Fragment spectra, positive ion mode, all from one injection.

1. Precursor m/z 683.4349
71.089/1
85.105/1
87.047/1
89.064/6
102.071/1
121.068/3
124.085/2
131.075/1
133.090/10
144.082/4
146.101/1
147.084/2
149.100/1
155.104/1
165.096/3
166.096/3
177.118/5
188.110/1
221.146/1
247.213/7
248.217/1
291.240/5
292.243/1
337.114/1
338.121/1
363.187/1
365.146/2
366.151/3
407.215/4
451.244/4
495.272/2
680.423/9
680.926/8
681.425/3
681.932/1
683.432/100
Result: Ion formula probably C35H64NaO11+. A better scan would help confirm this. Observed at 7.0 min.

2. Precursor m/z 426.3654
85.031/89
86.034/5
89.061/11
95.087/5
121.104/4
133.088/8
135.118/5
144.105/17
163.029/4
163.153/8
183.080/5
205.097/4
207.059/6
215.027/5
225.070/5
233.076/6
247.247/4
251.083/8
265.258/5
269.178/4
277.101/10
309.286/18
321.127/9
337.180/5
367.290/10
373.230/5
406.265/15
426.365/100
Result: Neutral losses: C3H9N to 367.290. Low-mass fragments fit 135.118 C10H15+. No confident formula. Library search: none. Observed at 7.4 min.

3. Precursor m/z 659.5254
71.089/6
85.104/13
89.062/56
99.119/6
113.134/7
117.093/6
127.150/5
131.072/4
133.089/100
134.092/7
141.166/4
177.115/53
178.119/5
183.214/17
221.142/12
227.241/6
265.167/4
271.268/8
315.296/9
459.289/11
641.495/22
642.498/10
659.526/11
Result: Ion formula probably C39H72NaO6+. This spectrum alone may not be enough to confirm it. Much of the strong signal is not assigned to this ion. Observed at 7.5 min.

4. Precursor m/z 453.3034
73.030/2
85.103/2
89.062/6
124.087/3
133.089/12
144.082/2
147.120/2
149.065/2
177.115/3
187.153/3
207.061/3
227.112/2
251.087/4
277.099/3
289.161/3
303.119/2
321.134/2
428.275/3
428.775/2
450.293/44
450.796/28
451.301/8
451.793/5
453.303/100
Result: Ion formula probably C22H45O9+. This spectrum alone may not be enough to confirm it. Observed at 7.2 min.

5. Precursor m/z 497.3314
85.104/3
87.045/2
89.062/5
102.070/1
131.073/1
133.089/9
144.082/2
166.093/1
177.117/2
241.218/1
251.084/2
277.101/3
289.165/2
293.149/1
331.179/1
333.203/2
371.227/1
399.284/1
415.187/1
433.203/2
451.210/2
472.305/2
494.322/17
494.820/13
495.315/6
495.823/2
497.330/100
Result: Low-mass fragments fit 144.082 C10H10N+, 87.045 C4H7O2+. No confident formula. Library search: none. Observed at 7.2 min.

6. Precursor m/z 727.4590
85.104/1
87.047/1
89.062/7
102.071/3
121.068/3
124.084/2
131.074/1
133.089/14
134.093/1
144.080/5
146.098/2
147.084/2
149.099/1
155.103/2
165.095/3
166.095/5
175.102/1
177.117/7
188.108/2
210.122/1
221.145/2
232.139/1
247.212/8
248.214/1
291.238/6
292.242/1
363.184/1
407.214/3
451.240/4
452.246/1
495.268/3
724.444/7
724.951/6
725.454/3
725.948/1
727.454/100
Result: Ion formula probably C37H68NaO12+. This ion alone may not settle the call. Observed at 6.9 min.

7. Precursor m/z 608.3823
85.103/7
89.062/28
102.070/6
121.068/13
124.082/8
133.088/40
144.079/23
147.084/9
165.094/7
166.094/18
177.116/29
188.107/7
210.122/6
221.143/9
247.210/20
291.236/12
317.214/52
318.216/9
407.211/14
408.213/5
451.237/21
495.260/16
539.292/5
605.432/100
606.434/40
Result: Ion formula probably C26H58NO14+. A better scan would help confirm this. Observed at 6.9 min.

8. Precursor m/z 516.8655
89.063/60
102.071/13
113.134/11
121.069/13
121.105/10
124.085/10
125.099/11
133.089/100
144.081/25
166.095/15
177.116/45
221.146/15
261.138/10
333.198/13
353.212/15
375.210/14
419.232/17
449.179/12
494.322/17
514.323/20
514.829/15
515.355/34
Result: Low-mass fragments fit 144.081 C10H10N+, 113.134 C8H17+. No confident formula. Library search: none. Observed at 7.2 min.

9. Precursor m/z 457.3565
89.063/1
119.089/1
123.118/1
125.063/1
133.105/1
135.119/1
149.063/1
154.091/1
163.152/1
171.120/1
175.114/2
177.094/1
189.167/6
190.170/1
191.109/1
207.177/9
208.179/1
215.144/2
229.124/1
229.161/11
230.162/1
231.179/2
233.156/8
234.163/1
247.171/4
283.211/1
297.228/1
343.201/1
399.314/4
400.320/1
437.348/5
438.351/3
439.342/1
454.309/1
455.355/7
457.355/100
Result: Neutral losses: HF to 437.348. No confident formula. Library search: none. Observed at 7.6 min.

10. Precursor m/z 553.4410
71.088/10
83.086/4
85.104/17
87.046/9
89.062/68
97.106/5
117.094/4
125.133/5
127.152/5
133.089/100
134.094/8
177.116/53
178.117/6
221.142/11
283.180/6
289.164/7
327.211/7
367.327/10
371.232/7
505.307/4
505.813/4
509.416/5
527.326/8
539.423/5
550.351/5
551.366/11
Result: Ion formula probably C28H61N2O8+. This ion alone may not settle the call. Observed at 7.3 min.
Peaks:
  83.086 = C6H11+
  125.133 = C9H17+
  289.164 = C14H25O6+
  327.211 = C13H31N2O7+
  509.416 = C26H57N2O7+ loss of C2H4O
  539.423 = C27H59N2O8+ loss of CH2

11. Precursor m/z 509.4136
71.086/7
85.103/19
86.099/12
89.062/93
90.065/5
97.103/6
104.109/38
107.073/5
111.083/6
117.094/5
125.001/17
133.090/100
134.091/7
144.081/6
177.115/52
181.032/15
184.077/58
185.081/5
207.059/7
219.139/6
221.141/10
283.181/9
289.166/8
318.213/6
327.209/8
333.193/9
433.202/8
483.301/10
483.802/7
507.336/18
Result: Low-mass fragments fit 144.081 C10H10N+, 71.086 C5H11+. No confident formula. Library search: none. Observed at 7.3 min.

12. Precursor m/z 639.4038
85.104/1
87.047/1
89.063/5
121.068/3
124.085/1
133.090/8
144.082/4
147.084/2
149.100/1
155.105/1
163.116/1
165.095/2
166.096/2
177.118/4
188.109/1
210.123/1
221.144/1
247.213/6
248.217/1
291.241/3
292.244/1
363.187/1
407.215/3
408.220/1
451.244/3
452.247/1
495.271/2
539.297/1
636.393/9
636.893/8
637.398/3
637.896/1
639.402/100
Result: Ion formula probably C33H60NaO10+. A better scan would help confirm this. Observed at 7.0 min.

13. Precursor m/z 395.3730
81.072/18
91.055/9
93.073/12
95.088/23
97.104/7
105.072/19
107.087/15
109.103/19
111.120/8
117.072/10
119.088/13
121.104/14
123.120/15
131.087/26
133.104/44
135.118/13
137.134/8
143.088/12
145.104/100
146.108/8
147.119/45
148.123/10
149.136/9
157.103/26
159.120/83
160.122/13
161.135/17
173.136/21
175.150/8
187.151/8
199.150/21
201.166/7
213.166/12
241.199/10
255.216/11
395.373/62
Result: Low-mass fragments fit 137.134 C10H17+. No confident formula. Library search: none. Observed at 7.8 min.

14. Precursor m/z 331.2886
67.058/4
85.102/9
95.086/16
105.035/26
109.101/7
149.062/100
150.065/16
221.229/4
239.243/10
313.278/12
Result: Neutral losses: H2O to 313.278. Low-mass fragments fit 109.101 C8H13+, 95.086 C7H11+, 85.102 C6H13+. No confident formula. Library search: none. Observed at 7.9 min.

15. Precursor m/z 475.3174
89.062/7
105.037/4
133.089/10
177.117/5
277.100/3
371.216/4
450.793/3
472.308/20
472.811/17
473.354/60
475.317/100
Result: Ion formula probably C27H43N2O5+. This spectrum alone may not be enough to confirm it. Observed at 7.2 min.

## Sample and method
Organism: Homo sapiens
MS platform: maXis
Preparation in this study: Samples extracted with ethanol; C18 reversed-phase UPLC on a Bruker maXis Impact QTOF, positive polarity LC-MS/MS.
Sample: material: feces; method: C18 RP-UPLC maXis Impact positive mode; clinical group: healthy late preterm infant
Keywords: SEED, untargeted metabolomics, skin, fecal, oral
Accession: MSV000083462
